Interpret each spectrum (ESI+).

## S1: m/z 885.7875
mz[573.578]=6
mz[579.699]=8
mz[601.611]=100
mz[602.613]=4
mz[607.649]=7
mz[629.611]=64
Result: Composition C55H106NaO6+; not identified further. This scan alone may not settle the call. Observed at 1774 s.

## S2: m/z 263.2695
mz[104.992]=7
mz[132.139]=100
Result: Tentative composition C14H35N2O2+. Estimated probability 0.74. Observed at 1781 s.

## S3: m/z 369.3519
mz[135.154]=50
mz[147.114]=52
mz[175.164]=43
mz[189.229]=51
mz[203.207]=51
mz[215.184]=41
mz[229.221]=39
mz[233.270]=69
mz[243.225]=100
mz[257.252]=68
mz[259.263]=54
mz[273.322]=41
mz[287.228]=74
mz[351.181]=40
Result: Composition C27H45+; not identified further. This scan alone may not settle the call. Much of the strong signal is not assigned to this ion. Observed at 1782 s.

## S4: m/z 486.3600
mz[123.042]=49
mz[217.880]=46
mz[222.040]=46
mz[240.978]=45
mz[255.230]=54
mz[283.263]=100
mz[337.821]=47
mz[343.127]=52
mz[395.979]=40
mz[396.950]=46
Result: Tentative composition C30H48NO4+. This scan alone may not settle the call. Observed at 1787 s.

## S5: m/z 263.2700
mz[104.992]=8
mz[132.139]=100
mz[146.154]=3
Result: Tentative composition C14H35N2O2+. Estimated probability 0.74. Observed at 1789 s.

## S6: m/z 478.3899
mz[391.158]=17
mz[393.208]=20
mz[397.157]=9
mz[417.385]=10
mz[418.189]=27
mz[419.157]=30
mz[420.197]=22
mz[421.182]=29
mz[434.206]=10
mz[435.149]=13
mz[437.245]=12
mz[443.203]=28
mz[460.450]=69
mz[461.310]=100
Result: Tentative composition C29H52NO4+. This scan alone may not settle the call. Observed at 1791 s.

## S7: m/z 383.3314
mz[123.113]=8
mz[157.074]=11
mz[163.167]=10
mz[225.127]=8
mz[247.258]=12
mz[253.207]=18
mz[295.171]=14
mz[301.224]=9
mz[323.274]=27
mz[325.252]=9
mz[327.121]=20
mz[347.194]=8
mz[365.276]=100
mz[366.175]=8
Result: Tentative composition C27H43O+. This scan alone may not settle the call. Observed at 1795 s.

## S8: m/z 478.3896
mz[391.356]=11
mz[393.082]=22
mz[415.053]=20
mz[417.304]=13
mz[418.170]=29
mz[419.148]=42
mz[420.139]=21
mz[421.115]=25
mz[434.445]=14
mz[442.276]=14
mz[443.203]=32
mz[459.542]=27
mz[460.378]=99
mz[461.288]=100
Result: Tentative composition C29H52NO4+. Observed at 1800 s.

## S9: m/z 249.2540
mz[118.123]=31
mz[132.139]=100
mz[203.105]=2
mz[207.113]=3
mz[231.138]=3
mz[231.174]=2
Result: Low-mass fragments fit 132.139 C7H18NO+, 118.123 C6H16NO+. Observed at 1802 s.

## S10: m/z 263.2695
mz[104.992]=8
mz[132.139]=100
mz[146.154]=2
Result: Tentative composition C14H35N2O2+. Estimated probability 0.74. Observed at 1806 s.

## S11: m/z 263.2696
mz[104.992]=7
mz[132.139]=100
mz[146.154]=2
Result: Tentative composition C14H35N2O2+. Estimated probability 0.74. Observed at 1815 s.

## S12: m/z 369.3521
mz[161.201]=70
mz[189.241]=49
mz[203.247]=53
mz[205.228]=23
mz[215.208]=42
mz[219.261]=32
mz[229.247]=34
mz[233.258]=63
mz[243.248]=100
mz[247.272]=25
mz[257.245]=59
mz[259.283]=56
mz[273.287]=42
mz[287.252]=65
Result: Tentative composition C27H45+. This scan alone may not settle the call. Much of the strong signal is not assigned to this ion. Observed at 1817 s.

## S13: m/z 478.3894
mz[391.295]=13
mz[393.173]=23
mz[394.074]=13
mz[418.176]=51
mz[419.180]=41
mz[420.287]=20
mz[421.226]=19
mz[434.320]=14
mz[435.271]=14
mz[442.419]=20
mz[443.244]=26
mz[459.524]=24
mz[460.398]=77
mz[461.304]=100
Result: Tentative composition C29H52NO4+. Observed at 1820 s.

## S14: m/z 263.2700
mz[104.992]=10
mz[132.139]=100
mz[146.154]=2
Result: Tentative composition C14H35N2O2+. Estimated probability 0.74. Observed at 1828 s.

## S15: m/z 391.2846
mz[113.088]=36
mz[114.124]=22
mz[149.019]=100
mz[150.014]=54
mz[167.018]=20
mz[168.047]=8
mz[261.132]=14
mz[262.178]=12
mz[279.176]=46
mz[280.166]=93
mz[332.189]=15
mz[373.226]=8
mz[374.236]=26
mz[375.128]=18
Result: Tentative composition C24H39O4+. Much of the strong signal is not assigned to this ion. Observed at 1830 s.

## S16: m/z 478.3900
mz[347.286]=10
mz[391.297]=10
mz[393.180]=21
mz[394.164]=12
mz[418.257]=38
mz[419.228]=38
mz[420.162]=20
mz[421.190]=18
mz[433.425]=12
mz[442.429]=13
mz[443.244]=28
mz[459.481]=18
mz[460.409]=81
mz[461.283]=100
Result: Tentative composition C29H52NO4+. This scan alone may not settle the call. Observed at 1833 s.

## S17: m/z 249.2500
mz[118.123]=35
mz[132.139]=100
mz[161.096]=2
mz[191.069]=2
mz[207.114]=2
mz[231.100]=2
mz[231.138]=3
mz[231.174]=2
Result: No annotation. Observed at 1833 s.

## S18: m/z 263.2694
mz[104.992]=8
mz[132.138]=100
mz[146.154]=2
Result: Tentative composition C14H35N2O2+. Estimated probability 0.74. Observed at 1837 s.

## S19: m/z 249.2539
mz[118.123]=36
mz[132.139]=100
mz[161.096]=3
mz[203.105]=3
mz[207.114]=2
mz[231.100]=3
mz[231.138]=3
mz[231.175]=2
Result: Low-mass fragments fit 132.139 C7H18NO+, 118.123 C6H16NO+. Observed at 1841 s.

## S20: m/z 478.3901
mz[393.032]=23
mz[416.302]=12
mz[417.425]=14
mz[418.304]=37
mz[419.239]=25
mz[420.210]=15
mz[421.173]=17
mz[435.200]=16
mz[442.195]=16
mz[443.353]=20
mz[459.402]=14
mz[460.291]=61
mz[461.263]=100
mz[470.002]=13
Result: Losses from the precursor: H2O + NH3 to 443.353. Tentative composition C29H52NO4+. This scan alone may not settle the call. Observed at 1850 s.

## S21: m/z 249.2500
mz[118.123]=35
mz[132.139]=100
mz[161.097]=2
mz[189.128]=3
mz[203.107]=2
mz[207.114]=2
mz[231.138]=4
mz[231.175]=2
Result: Unassigned. Observed at 1851 s.

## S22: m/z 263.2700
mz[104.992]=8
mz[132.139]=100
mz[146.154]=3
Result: Tentative composition C14H35N2O2+. Estimated probability 0.74. Observed at 1855 s.

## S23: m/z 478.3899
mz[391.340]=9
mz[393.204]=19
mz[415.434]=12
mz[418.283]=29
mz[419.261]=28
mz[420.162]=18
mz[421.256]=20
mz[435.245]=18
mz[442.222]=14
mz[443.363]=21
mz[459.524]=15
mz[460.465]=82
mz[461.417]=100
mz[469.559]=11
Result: Tentative composition C29H52NO4+. This scan alone may not settle the call. Observed at 1858 s.

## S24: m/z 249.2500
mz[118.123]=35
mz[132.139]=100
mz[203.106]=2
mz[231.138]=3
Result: No confident match or formula. Observed at 1858 s.

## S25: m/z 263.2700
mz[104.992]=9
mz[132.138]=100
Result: Tentative composition C14H35N2O2+. Estimated probability 0.74. Observed at 1863 s.

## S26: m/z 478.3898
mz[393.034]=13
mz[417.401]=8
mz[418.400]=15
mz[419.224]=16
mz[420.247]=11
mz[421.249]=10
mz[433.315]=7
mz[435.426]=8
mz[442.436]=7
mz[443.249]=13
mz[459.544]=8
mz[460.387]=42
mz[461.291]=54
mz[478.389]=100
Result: Tentative composition C29H52NO4+. This scan alone may not settle the call. Observed at 1867 s.

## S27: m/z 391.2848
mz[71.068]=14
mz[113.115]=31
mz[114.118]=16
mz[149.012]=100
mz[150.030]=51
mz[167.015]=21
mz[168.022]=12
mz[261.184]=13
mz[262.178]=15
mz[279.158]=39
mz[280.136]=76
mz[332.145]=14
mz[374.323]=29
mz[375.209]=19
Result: Tentative composition C24H39O4+. This scan alone may not settle the call. Much of the strong signal is not assigned to this ion. Observed at 1874 s.

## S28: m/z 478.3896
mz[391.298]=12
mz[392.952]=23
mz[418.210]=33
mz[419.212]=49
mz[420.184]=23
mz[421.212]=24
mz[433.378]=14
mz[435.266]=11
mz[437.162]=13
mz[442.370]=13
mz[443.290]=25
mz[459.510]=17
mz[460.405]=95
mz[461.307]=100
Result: Losses from the precursor: 2 H2O to 442.370. Tentative composition C29H52NO4+. This scan alone may not settle the call. Observed at 1877 s.

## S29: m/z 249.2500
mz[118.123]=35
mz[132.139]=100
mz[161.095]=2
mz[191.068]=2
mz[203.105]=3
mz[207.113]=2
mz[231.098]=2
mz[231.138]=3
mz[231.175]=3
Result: Unknown. Observed at 1878 s.

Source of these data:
Organism: Homo sapiens
MS platform: LTQ Velos ETD
Clinical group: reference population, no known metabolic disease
Method: LC-MS/MS lipidomics positive mode
Material: blood plasma
Data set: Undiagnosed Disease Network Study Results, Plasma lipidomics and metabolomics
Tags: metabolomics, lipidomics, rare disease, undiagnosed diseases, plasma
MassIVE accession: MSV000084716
